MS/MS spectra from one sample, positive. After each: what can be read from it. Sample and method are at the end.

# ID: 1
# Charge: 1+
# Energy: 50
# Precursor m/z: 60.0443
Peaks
- 42.0338 | 71 <C2H4N+ (loss of H2O)>
- 43.0178 | 430 <C2H3O+ (loss of NH3)>
- 46.1353 | 15
- 60.0443 | 999 <precursor>
Call: Tentatively Acetamide, CC(N)=O or a related isomer (C2H5NO, [M+H]+). Class: Carboximidic acids and derivatives. (p = 0.52). Retention 1108 s.
Candidates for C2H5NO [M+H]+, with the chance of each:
  Acetamide, CC(N)=O, p=48%
  none of these, p=52%

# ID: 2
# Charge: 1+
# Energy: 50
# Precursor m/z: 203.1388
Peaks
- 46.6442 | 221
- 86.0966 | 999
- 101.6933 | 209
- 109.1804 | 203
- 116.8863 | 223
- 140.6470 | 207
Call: Ion formula C9H19N2O3+; adduct and structure open. This scan alone may not settle the call. Much of the strong signal is not assigned to this ion. Retention 1102 s.

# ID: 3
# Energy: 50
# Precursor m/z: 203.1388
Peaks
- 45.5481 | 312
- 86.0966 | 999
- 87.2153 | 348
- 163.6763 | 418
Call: Ion formula C9H19N2O3+; adduct and structure open. This scan alone may not settle the call. Much of the strong signal is not assigned to this ion. Retention 1107 s.

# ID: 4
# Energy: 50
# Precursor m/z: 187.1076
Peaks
- 70.0649 | 999 <C4H8N+>
- 83.9776 | 186
- 100.9809 | 160
- 121.9047 | 164
Call: Ion C8H15N2O3+, likely [M+H]+ of C8H14N2O3; structure open. Class: Carboxylic acids and derivatives. (p = 0.83). Retention 1103 s.
Candidates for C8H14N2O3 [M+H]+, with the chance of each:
  Alanyl-proline, CC(N)C(=O)N1CCCC1C(=O)O, p=35%
  Methyl prolylglycinate, COC(=O)CNC(=O)C1CCCN1, p=4%
  none of these, p=61%

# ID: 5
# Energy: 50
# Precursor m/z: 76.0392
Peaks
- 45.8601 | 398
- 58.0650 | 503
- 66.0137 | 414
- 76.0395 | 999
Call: Ion formula C2H6NO2+; adduct and structure open. This scan alone may not settle the call. Much of the strong signal is not assigned to this ion. Retention 1105 s.

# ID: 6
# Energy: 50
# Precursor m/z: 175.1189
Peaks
- 60.0556 | 396
- 70.0652 | 901 <C4H8N+>
- 72.0805 | 310 <C4H10N+>
- 84.0805 | 511 <C5H10N+ (loss of CH5N3O2)>
- 112.0755 | 999
- 168.0515 | 311
Call: Likely Arginine, NC(N)=NCCCC(N)C(=O)O (C6H14N4O2, [M+H]+). Class: Carboxylic acids and derivatives. (p = 0.74) The spectrum may be mixed. Retention 1109 s.
Candidates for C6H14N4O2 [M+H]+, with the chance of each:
  Arginine, NC(N)=NCCCC(N)C(=O)O, p=74%
  none of these, p=26%

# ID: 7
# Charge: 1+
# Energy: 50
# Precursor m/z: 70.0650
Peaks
- 43.0541 | 12 <C3H7+ (loss of HCN)>
- 68.0492 | 8
- 70.0650 | 999 <precursor>
Call: Ion formula C4H8N+; adduct and structure open. (p = 0.99). Retention 1105 s.

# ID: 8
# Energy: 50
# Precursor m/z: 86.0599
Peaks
- 41.0385 | 319 <C3H5+ (loss of CH3NO)>
- 42.0338 | 50 <C2H4N+ (loss of C2H4O)>
- 43.0542 | 285 <C3H7+ (loss of HNCO)>
- 44.0494 | 999 <C2H6N+ (loss of C2H2O)>
- 57.0572 | 68
- 58.0653 | 25
- 69.0698 | 475
- 86.0600 | 82 <precursor>
Call: Ion C4H8NO+, likely [M+H]+ of C4H7NO; structure open. (p = 0.90) The spectrum may be mixed. Retention 1105 s.
Candidates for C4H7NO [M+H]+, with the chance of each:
  pyrrolidin-3-one, O=C1CCNC1, p=10%
  2-methylazetidin-3-one, CC1NCC1=O, p=3%
  none of these, p=87%

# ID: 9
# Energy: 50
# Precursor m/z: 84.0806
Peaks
- 45.7535 | 33
- 56.0494 | 238 <C3H6N+ (loss of C2H4)>
- 56.3311 | 36
- 59.2102 | 31
- 84.0806 | 999 <precursor>
Call: Ion formula C5H10N+; adduct and structure open. This scan alone may not settle the call. (p = 0.98). Retention 1102 s.
Candidates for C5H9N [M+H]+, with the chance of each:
  2-Methylbutyronitrile, CCC(C)C#N, p=14%
  none of these, p=86%

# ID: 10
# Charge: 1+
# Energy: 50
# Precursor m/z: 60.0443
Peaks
- 41.1604 | 17
- 42.0337 | 70 <C2H4N+ (loss of H2O)>
- 43.0178 | 396 <C2H3O+ (loss of NH3)>
- 47.6470 | 17
- 60.0443 | 999 <precursor>
Call: Ion formula C2H6NO+; adduct and structure open. Class: Carboximidic acids and derivatives. Possibly formed in the source. (p = 1.00). Retention 1103 s.

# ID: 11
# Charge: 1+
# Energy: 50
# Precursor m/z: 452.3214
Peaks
- 57.0703 | 402 <C4H9+>
- 89.0598 | 838 <C4H9O2+>
- 108.9753 | 394
- 111.0444 | 466 <C6H7O2+>
- 155.0702 | 999 <C8H11O3+>
- 264.2797 | 424
Call: [M+NH4]+ of C22H42O8; probably Bis[2-(2-butoxyethoxy)ethyl] hexandioate, CCCCOCCOCCOC(=O)CCCCC(=O)OCCOCCOCCCC or a near isomer. (p = 0.86). Retention 1108 s.
Candidates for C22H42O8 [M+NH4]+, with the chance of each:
  Bis[2-(2-butoxyethoxy)ethyl] hexandioate, CCCCOCCOCCOC(=O)CCCCC(=O)OCCOCCOCCCC, p=49%
  bis[2-[2-(2-methylpropoxy)ethoxy]ethyl] hexanedioate, CC(C)COCCOCCOC(=O)CCCCC(=O)OCCOCCOCC(C)C, p=4%
  none of these, p=47%

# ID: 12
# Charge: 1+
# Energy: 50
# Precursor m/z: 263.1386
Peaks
- 70.0650 | 999 <C4H8N+>
- 86.0964 | 54 <C5H12N+>
- 228.4050 | 175
- 228.4360 | 70
Call: Ion C14H19N2O3+, likely [M+H]+ of C14H18N2O3; structure open. (p = 0.90). Retention 1107 s.
Candidates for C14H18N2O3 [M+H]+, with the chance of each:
  Prolylyphenylalanine, O=C(O)C(Cc1ccccc1)NC(=O)C1CCCN1, p=30%
  none of these, p=70%

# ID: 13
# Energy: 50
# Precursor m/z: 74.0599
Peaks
- 46.0650 | 145 <C2H8N+ (loss of CO)>
- 46.5087 | 75
- 55.7977 | 69
- 56.0494 | 810 <C3H6N+ (loss of H2O)>
- 57.0333 | 337 <C3H5O+ (loss of NH3)>
- 57.0699 | 101
- 74.0599 | 999 <precursor>
Call: Ion C3H8NO+, likely [M+H]+ of C3H7NO; structure open. (p = 0.89). Retention 1109 s.
Candidates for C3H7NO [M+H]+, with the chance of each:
  Aminoacetone, CC(=O)CN, p=39%
  Propanamide, CCC(N)=O, p=9%
  2-aminoprop-2-en-1-ol, C=C(N)CO, p=3%
  none of these, p=49%

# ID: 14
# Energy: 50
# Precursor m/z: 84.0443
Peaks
- 56.0494 | 899 <C3H6N+ (loss of CO)>
- 65.9127 | 122
- 84.0443 | 999 <precursor>
Call: Ion C4H6NO+, likely [M+H]+ of C4H5NO; structure open. This scan alone may not settle the call. (p = 0.82) The spectrum may be mixed. Retention 1104 s.

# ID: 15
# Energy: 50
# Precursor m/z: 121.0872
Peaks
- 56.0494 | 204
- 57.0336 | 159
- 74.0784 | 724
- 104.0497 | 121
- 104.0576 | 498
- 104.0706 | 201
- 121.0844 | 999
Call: Low-mass fragments fit 56.0494 C3H6N+. The spectrum may be mixed. Retention 1106 s.

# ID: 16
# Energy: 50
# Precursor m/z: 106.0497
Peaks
- 42.0339 | 117 <C2H4N+ (loss of CH2O2 + H2O)>
- 42.2131 | 111
- 55.6518 | 101
- 60.0443 | 999 <C2H6NO+ (loss of CH2O2)>
Call: Ion C3H8NO3+, likely [M+H]+ of C3H7NO3; structure open. Class: Carboxylic acids and derivatives. (p = 1.00). Retention 1108 s.
Candidates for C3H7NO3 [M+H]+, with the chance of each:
  SERINE, NC(CO)C(=O)O, p=37%
  none of these, p=63%

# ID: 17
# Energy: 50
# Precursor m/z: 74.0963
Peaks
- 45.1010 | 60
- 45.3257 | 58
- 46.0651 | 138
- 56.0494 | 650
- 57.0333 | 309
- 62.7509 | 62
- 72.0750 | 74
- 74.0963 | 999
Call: Tentative composition C4H12N+. The spectrum may be mixed. Retention 1103 s.

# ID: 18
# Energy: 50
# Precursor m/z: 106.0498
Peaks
- 57.3706 | 91
- 60.0443 | 999 <C2H6NO+ (loss of CH2O2)>
- 67.8849 | 89
- 69.3710 | 84
- 79.9223 | 99
- 97.4198 | 80
Call: Ion C3H8NO3+, likely [M+H]+ of C3H7NO3; structure open. Class: Carboxylic acids and derivatives. (p = 0.84). Retention 1103 s.
Candidates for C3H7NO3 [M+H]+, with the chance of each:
  SERINE, NC(CO)C(=O)O, p=25%
  none of these, p=75%

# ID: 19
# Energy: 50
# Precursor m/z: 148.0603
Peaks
- 56.3972 | 183
- 84.0443 | 999 <C4H6NO+ (loss of CH2O2 + H2O)>
- 85.0843 | 249
- 102.0546 | 216 <C4H8NO2+ (loss of CH2O2)>
- 133.5233 | 178
Call: Ion C5H10NO4+, likely [M+H]+ of C5H9NO4; structure open. (p = 0.83) The spectrum may be mixed. Retention 1105 s.
Candidates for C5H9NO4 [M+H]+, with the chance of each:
  glutamic acid, NC(CCC(=O)O)C(=O)O, p=43%
  4-Hydroxyglutamate semialdehyde, NC(CC(O)C=O)C(=O)O, p=5%
  none of these, p=52%

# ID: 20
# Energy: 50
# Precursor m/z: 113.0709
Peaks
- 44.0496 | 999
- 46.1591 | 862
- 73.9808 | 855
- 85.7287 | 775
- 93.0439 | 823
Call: Ion C5H9N2O+, likely [M+H]+ of C5H8N2O; structure open. Much of the strong signal is not assigned to this ion. Retention 1104 s.

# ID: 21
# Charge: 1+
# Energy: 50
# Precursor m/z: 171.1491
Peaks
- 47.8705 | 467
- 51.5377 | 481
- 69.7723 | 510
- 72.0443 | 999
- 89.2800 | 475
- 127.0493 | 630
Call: Ion formula C9H19N2O+; adduct and structure open. This scan alone may not settle the call. Much of the strong signal is not assigned to this ion. Retention 1102 s.

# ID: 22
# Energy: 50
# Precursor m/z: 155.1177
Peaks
- 69.0594 | 449
- 84.0806 | 598 <C5H10N+ (loss of C3H5NO)>
- 86.0963 | 999 <C5H12N+ (loss of C3H3NO)>
- 98.0871 | 456
- 127.1218 | 546
Call: Ion C8H15N2O+, likely [M+H]+ of C8H14N2O; structure open. Class: Carboxylic acids and derivatives. (p = 0.78). Retention 1106 s.
Candidates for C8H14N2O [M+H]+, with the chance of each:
  aziridin-2-yl(piperidin-1-yl)methanone, O=C(C1CN1)N1CCCCC1, p=8%
  4-methyl-3-propan-2-yl-1,3-dihydropyrazin-2-one, CC(C)C1C(=O)NC=CN1C, p=5%
  1-cyclopropyl-3-methylpiperazin-2-one, CC1NCCN(C2CC2)C1=O, p=3%
  none of these, p=84%

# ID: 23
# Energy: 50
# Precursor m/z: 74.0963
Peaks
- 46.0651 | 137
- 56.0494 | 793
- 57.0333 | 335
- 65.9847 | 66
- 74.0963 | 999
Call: Tentative composition C4H12N+. The spectrum may be mixed. Retention 1108 s.

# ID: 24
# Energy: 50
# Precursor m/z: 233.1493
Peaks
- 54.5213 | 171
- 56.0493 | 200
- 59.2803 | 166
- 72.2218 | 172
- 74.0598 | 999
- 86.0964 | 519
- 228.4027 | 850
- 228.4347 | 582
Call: Ion C10H21N2O4+, likely [M+H]+ of C10H20N2O4; structure open. Much of the strong signal is not assigned to this ion. Retention 1102 s.

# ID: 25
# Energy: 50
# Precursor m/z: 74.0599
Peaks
- 46.0652 | 204 <C2H8N+ (loss of CO)>
- 56.0494 | 898 <C3H6N+ (loss of H2O)>
- 57.0334 | 418 <C3H5O+ (loss of NH3)>
- 59.3185 | 75
- 62.8936 | 86
- 74.0599 | 999 <precursor>
Call: Ion C3H8NO+, likely [M+H]+ of C3H7NO; structure open. (p = 0.89). Retention 1104 s.
Candidates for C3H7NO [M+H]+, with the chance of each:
  Aminoacetone, CC(=O)CN, p=39%
  Propanamide, CCC(N)=O, p=9%
  2-aminoprop-2-en-1-ol, C=C(N)CO, p=3%
  none of these, p=49%

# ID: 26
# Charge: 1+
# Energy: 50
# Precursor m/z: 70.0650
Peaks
- 43.0541 | 8 <C3H7+ (loss of HCN)>
- 68.0495 | 6
- 70.0650 | 999 <precursor>
Call: Ion formula C4H8N+; adduct and structure open. (p = 0.99). Retention 1110 s.

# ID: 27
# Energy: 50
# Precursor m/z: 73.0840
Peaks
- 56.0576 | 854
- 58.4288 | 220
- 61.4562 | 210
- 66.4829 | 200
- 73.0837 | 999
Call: Ion formula C4H10N+; adduct and structure open. The selected precursor is its M+1 isotope peak. Retention 1106 s.

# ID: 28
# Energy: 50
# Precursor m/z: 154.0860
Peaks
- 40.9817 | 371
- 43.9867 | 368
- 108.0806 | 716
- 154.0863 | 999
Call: Ion C8H12NO2+, likely [M+H]+ of C8H11NO2; structure open. Retention 1107 s.

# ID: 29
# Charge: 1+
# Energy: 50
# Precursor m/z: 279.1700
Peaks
- 70.0652 | 440 <C4H8N+>
- 86.0967 | 347 <C5H12N+>
- 120.0809 | 999 <C8H10N+>
- 146.0048 | 290
Call: [M+H]+ of C15H22N2O3; probably H-Phe-Leu-OH, CC(C)CC(NC(=O)C(N)Cc1ccccc1)C(=O)O or a near isomer. Class: Carboxylic acids and derivatives. (p = 0.82). Retention 1103 s.
Candidates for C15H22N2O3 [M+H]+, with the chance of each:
  H-Leu-Phe-OH, CC(C)CC(N)C(=O)NC(Cc1ccccc1)C(=O)O, p=15%
  H-Ile-Phe, CCC(C)C(N)C(=O)NC(Cc1ccccc1)C(=O)O, p=7%
  H-Phe-Leu-OH, CC(C)CC(NC(=O)C(N)Cc1ccccc1)C(=O)O, p=5%
  none of these, p=73%

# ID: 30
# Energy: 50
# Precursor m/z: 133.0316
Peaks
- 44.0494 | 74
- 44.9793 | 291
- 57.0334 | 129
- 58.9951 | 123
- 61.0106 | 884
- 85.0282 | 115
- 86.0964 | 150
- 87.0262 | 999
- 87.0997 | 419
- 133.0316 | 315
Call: Precursor loses CH2O2 to 87.0262. Low-mass fragments fit 85.0282 C4H5O2+, 57.0334 C3H5O+. The spectrum may be mixed. Retention 1102 s.

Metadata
Species: Escherichia coli
MS platform: Thermo Orbitrap Exploris 240
Sample metadata: time: 2 h; treatment: untreated growth control; strain: clinical isolate; material: culture supernatant; timepoint: 2h; sample source: E coli bacteria medium supernatant
Study: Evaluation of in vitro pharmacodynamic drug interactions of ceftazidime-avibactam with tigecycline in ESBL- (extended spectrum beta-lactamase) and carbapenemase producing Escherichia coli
